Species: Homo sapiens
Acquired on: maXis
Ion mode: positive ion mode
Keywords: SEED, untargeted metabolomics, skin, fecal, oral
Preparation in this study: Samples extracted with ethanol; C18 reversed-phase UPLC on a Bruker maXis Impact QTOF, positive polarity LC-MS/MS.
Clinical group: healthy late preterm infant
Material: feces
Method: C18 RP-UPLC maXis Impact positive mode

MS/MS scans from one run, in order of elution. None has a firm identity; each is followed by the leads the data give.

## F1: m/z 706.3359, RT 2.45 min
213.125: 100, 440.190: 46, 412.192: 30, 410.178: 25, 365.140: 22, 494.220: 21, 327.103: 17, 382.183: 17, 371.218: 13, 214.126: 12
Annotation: Formula candidates: C38H48N3O10+ (100% of fragment height).

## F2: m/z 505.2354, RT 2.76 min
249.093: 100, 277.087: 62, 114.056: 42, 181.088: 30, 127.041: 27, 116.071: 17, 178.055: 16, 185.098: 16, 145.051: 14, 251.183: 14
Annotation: By mass alone: 116.071 C5H10NO2+, 114.056 C5H8NO2+.

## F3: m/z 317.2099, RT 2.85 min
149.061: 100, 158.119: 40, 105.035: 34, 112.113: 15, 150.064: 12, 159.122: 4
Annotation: Formula candidates: C15H29N2O5+ (92% of fragment height). If right, neutral C15H28N2O5, [M+H]+. Assuming C15H29N2O5+: assigned ions: 158.119 C8H16NO2+, 149.061 C9H9O2+, 112.113 C7H14N+, 105.035 C7H5O+.

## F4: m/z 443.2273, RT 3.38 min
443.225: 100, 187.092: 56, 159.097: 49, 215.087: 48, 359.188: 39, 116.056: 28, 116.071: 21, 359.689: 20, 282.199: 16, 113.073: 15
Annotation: By mass alone: 116.071 C5H10NO2+, 113.073 C5H9N2O+.

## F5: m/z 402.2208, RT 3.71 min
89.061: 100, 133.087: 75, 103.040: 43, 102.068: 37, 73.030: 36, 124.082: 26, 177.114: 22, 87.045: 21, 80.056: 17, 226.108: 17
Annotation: By mass alone: 89.061 C4H9O2+, 87.045 C4H7O2+, 73.030 C3H5O2+.

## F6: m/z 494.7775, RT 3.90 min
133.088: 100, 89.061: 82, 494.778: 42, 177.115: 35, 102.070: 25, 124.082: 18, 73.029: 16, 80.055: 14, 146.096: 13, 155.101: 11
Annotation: By mass alone: 89.061 C4H9O2+, 73.029 C3H5O2+.

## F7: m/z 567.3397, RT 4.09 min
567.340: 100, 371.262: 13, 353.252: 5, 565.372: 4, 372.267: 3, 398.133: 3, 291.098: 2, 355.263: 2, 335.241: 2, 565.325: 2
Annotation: Tentative composition C25H52NaO12+. Another ion of the same compound would help confirm this.

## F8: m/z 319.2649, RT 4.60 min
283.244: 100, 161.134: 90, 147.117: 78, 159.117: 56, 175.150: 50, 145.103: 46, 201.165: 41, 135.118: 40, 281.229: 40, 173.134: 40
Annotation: [M+H]+ of C21H34O2; a weak lead is 3alpha-hydroxy-5alpha-pregnan-20-one, CC(=O)C1CCC2C3CCC4CC(O)CCC4(C)C3CCC12C or something close to it. Class: Steroids and steroid derivatives. (p = 0.51).
Peak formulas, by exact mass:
- 283.244 C21H31+ (loss of 2 H2O)
- 201.165 C15H21+
- 175.150 C13H19+
- 173.134 C13H17+
- 161.134 C12H17+
- 159.117 C12H15+
- 147.117 C11H15+
- 145.103 C11H13+
- 135.118 C10H15+
Structure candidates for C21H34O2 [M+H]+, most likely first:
- 3alpha-hydroxy-5alpha-pregnan-20-one, CC(=O)C1CCC2C3CCC4CC(O)CCC4(C)C3CCC12C 16%
- CC(=O)C1CCC2C3CCC4CC(C)(O)CCC4C3CCC12C 6%
- CC(=O)C1CCC2C3CCC4(C)CC(O)CCC4C3CCC12C 4%
- CC=C1CCC2C3CCC4CC(O)CCC4(C)C3C(O)CC12C 3%
- other 71%
